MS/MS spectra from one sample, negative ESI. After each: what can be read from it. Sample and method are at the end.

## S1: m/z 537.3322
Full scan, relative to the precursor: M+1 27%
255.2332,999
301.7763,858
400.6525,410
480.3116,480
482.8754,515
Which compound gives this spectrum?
Best ion formula, uncertain: C25H50N2O8P-. A better scan would help confirm this. Some main peaks are unassigned, so the spectrum may be mixed. Retention 1.5 min. Energy setting: 40.

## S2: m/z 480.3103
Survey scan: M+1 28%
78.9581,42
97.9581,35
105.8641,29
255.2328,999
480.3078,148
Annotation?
C23H47NO7P-; most likely C23H48NO7P as [M-H]-. No structure assigned. Likely class: Glycerophospholipids. Confidence 0.74. Retention 1.5 min. Energy setting: 40.
Chance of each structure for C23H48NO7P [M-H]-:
- CCCCCCCCCCCCCCCC(=O)OCC(O)COP(=O)(O)OCCN(C)C 0.35
- CCCCCCCCCCCCCCCC(=O)OC(COCC)COP(=O)(O)OCCN 0.08
- not listed 0.57
Peak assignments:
- 480.3078 C23H47NO7P- precursor
- 255.2328 C16H31O2-
- 78.9581 O3P-

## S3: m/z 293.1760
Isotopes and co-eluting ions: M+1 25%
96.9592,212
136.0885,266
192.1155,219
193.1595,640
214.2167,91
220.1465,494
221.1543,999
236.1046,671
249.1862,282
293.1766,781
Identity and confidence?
Mass differences fit CO2 to 249.1862. Ranked ion formulas (unconfirmed): C17H25O4-, score 0.87. If C17H25O4-: main product ions: 249.1862 C16H25O2-, 221.1543 C14H21O2-, 193.1595 C13H21O-. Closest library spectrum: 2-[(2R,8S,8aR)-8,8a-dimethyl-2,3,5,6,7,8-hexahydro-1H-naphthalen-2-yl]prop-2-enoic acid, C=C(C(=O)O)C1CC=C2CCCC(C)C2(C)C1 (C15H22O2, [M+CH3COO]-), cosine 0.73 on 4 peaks; too weak to name it. Retention 1.5 min. Energy setting: 40.

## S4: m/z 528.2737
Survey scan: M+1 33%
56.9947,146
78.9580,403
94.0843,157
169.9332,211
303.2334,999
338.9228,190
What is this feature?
C26H43NO8P-; most likely C26H44NO8P as [M-H]-. No structure assigned. Likely class: Glycerophospholipids. A better scan would help confirm this. Confidence 0.81. Retention 1.5 min. Energy setting: 40.
Chance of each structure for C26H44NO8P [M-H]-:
- CCCCCC=CCC=CCC=CCC=CCCCC(=O)OC(COC=O)COP(=O)(O)OCCN (in silico) 0.09
- CCCCCC=CCC=CCC=CCC=CCCCC(=O)OCC(COP(=O)(O)OCCN)OC=O (in silico) 0.04
- not listed 0.87
Peak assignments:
- 303.2334 C20H31O2-
- 78.9580 O3P-

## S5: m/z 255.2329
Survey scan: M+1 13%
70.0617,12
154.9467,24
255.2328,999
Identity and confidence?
Best ion formula, uncertain: C16H31O2-. A better scan would help confirm this. Retention 1.5 min. Energy setting: 40.

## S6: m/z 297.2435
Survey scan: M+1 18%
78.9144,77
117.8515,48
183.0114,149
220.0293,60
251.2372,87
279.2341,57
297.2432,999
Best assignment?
Best ion formula, uncertain: C18H33O3-. Retention 1.5 min. Energy setting: 40.

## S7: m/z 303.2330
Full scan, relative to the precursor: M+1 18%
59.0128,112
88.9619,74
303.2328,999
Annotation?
Best ion formula, uncertain: C20H31O2-. A better scan would help confirm this. Retention 1.5 min. Energy setting: 40.

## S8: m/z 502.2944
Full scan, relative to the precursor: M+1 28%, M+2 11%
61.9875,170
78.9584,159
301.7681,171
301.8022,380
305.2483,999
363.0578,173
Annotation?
Best ion formula, uncertain: C25H45NO7P-. Likely class: Glycerophospholipids. A better scan would help confirm this. Confidence 0.81. Retention 1.5 min. Energy setting: 40.
Peak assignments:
- 305.2483 C20H33O2-
- 78.9584 O3P-

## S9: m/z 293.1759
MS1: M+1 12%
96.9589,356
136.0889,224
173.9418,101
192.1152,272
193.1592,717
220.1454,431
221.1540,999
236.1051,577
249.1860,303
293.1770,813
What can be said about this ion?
Mass differences fit CO2 to 249.1860. Ranked ion formulas (unconfirmed): C17H25O4-, score 0.82. If C17H25O4-: main product ions: 249.1860 C16H25O2-, 221.1540 C14H21O2-, 193.1592 C13H21O-. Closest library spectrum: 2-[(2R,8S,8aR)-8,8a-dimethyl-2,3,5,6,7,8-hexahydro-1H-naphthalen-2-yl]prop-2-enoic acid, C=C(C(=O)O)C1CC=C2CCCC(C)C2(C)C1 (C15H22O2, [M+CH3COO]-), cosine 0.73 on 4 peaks; too weak to name it. Retention 1.5 min. Energy setting: 40.

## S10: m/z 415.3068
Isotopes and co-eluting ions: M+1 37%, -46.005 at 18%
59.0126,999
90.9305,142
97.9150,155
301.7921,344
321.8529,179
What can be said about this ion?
Best ion formula, uncertain: C23H43O6-. A better scan would help confirm this. Retention 1.6 min. Energy setting: 40.

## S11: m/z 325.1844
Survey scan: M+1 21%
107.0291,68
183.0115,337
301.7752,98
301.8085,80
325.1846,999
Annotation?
[M-H]- of C18H30O3S; a weak lead is 4-dodecan-3-ylbenzenesulfonic acid, CCCCCCCCCC(CC)c1ccc(S(=O)(=O)O)cc1 or something close to it. Likely class: Benzene and substituted derivatives. A better scan would help confirm this. Confidence 0.50. Retention 1.6 min. Energy setting: 40.
Chance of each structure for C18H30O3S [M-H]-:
- 4-dodecan-3-ylbenzenesulfonic acid, CCCCCCCCCC(CC)c1ccc(S(=O)(=O)O)cc1 0.22
- Dodecylbenzenesulfonic acid, CCCCCCCCCCCCc1ccc(S(=O)(=O)O)cc1 0.07
- 4-dodecan-4-ylbenzenesulfonic acid, CCCCCCCCC(CCC)c1ccc(S(=O)(=O)O)cc1 0.05
- 4-dodecan-6-ylbenzenesulfonic acid, CCCCCCC(CCCCC)c1ccc(S(=O)(=O)O)cc1 0.05
- 4-dodecan-5-ylbenzenesulfonic acid, CCCCCCCC(CCCC)c1ccc(S(=O)(=O)O)cc1 0.05
- not listed 0.56
Peak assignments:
- 325.1846 C18H29O3S- precursor
- 183.0115 C8H7O3S-

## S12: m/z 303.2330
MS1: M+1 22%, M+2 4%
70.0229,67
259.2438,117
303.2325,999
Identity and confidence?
C20H31O2-; most likely C20H32O2 as [M-H]-. No structure assigned. A better scan would help confirm this. Confidence 0.82. Retention 1.6 min. Energy setting: 40.
Peak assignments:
- 303.2325 C20H31O2- precursor
- 259.2438 C19H31- (CO2 lost)

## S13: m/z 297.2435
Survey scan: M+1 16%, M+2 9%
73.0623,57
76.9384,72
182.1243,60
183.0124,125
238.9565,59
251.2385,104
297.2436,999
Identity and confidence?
Best ion formula, uncertain: C18H33O3-. A better scan would help confirm this. Retention 1.6 min. Energy setting: 40.

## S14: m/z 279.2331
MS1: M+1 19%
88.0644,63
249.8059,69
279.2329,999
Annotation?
Best ion formula, uncertain: C18H31O2-. A better scan would help confirm this. Retention 1.6 min. Energy setting: 40.

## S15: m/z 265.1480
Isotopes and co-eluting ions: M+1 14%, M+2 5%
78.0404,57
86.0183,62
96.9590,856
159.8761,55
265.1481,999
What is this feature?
Best ion formula, uncertain: C12H25O4S-. Confidence 0.51. Retention 1.6 min. Energy setting: 40.
Chance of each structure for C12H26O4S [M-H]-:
- Dodecyl sulfate, CCCCCCCCCCCCOS(=O)(=O)O 0.30
- not listed 0.70
Peak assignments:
- 265.1481 C12H25O4S- precursor
- 96.9590 HO4S-

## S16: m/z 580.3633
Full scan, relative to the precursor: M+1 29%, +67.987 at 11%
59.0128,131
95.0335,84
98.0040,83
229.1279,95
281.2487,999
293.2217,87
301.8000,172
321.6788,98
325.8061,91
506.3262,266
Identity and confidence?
Best ion formula, uncertain: C28H55NO9P-. A better scan would help confirm this. Confidence 0.79. Retention 1.6 min. Energy setting: 40.
Peak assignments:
- 506.3262 C25H49NO7P- (C3H6O2 lost)
- 281.2487 C18H33O2-
- 59.0128 C2H3O2-

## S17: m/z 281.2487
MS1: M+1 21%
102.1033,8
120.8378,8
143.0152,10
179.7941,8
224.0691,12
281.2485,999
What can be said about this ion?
Best ion formula, uncertain: C18H33O2-. A better scan would help confirm this. Retention 1.6 min. Energy setting: 40.

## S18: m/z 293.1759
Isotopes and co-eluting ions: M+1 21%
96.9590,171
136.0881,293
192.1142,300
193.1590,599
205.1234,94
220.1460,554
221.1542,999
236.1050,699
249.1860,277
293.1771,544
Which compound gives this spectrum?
Mass differences fit CO2 to 249.1860. Retention 1.6 min. Energy setting: 40.

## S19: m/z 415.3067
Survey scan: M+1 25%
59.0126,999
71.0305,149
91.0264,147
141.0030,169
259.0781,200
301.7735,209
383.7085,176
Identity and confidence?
Best ion formula, uncertain: C23H43O6-. A better scan would help confirm this. Some main peaks are unassigned, so the spectrum may be mixed. Retention 1.6 min. Energy setting: 40.

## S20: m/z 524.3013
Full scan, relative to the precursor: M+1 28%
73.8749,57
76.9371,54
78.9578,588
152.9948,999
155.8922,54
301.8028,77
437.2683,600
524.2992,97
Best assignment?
A weak lead: LPS 18:0, C24H48NO9P, [M-H]-. A better scan would help confirm this. Confidence 0.60. Retention 1.6 min. Energy setting: 40.
Peak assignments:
- 524.2992 C24H47NO9P- precursor
- 437.2683 C21H42O7P- (C3H5NO2 lost)
- 152.9948 C3H6O5P-

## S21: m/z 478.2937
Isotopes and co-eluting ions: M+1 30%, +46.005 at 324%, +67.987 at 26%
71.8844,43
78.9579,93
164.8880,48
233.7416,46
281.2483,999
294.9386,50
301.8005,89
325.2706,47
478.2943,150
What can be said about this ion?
A weak lead: LPE 18:1, C23H46NO7P, [M-H]-. A better scan would help confirm this. Confidence 0.51. Retention 1.7 min. Energy setting: 40.
Peak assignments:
- 478.2943 C23H45NO7P- precursor
- 281.2483 C18H33O2-

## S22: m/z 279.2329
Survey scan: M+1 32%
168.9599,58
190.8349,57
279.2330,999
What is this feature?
Best ion formula, uncertain: C18H31O2-. A better scan would help confirm this. Retention 1.7 min. Energy setting: 40.

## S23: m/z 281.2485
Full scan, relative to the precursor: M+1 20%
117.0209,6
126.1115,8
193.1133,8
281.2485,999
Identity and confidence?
Best ion formula, uncertain: C18H33O2-. A better scan would help confirm this. Retention 1.7 min. Energy setting: 40.

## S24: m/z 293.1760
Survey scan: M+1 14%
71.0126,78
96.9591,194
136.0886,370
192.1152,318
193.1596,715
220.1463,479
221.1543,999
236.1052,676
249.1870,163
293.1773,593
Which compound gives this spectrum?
Ranked ion formulas (unconfirmed): C17H25O4-, score 0.85. If C17H25O4-: peaks explained: 221.1543 C14H21O2-, 193.1596 C13H21O-. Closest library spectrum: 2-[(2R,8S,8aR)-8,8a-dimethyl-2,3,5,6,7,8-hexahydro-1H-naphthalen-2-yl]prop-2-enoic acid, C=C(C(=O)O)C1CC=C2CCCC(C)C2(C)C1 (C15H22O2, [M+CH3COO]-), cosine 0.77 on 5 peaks; too weak to name it. Retention 1.7 min. Energy setting: 40.

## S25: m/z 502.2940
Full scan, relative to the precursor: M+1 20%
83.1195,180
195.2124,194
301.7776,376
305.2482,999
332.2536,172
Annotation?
A weak lead: LPE 20:3, C25H46NO7P, [M-H]-. Confidence 0.53. Retention 1.7 min. Energy setting: 40.
Peak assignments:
- 305.2482 C20H33O2-
- 195.2124 C14H27-

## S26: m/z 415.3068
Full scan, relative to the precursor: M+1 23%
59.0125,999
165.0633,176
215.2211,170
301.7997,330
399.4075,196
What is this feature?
Best ion formula, uncertain: C23H43O6-. A better scan would help confirm this. Retention 1.7 min. Energy setting: 40.

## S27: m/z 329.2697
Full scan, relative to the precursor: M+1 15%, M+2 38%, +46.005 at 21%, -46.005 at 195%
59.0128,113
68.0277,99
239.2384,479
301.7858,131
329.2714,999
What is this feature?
Best ion formula, uncertain: C19H37O4-. Confidence 0.52. Retention 1.7 min. Energy setting: 40.
Peak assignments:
- 329.2714 C19H37O4- precursor
- 239.2384 C16H31O- (C3H6O3 lost)
- 59.0128 C2H3O2-

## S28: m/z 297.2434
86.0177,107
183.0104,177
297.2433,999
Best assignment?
Best ion formula, uncertain: C18H33O3-. A better scan would help confirm this. Retention 1.7 min. Energy setting: 40.

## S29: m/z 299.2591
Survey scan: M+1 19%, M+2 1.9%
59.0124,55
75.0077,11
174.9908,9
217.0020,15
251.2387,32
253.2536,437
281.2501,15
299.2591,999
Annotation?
Best ion formula, uncertain: C18H35O3-. A better scan would help confirm this. Confidence 0.84. Retention 1.7 min. Energy setting: 40.
Peak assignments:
- 299.2591 C18H35O3- precursor
- 253.2536 C17H33O- (CH2O2 lost)
- 251.2387 C17H31O- (CH4O2 lost)

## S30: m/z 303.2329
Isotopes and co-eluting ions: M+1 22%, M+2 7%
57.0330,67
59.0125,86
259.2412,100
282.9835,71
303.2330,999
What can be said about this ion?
Best ion formula, uncertain: C20H31O2-. A better scan would help confirm this. Retention 1.7 min. Energy setting: 40.

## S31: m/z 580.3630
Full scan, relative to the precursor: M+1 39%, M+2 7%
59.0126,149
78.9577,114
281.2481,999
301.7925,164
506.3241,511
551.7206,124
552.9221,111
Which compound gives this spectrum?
A weak lead: LPC 18:1, C26H52NO7P, [M+CH3COO]-. A better scan would help confirm this. Confidence 0.54. Retention 1.8 min. Energy setting: 40.
Peak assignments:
- 506.3241 C25H49NO7P- (C3H6O2 lost)
- 281.2481 C18H33O2-

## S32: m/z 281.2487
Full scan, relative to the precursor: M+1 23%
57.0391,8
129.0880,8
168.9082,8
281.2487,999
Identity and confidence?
Best ion formula, uncertain: C18H33O2-. A better scan would help confirm this. Retention 1.8 min. Energy setting: 40.

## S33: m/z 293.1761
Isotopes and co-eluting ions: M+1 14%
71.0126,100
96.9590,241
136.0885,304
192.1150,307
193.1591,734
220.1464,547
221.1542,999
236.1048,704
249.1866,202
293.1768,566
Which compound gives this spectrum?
Mass differences fit CO2 to 249.1866. Ranked ion formulas (unconfirmed): C17H25O4-, score 0.91. If C17H25O4-: fragment formulas: 249.1866 C16H25O2-, 221.1542 C14H21O2-, 193.1591 C13H21O-. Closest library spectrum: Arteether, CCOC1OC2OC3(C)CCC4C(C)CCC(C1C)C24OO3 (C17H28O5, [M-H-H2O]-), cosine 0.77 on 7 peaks; too weak to name it. Retention 1.8 min. Energy setting: 40.

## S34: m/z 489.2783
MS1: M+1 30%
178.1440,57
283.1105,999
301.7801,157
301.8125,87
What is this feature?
C28H42O5P-; most likely C28H43O5P as [M-H]-. No structure assigned. A better scan would help confirm this. Confidence 0.72. Retention 1.8 min. Energy setting: 40.
Peak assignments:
- 283.1105 C14H20O4P-

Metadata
Organism: Homo sapiens
Acquired on: Thermo Q Exactive HF hybrid Orbitrap
Time: 4 days
Strain: A549
Material: A549 cells
Treatment: mock infection (DMEM only)
Title: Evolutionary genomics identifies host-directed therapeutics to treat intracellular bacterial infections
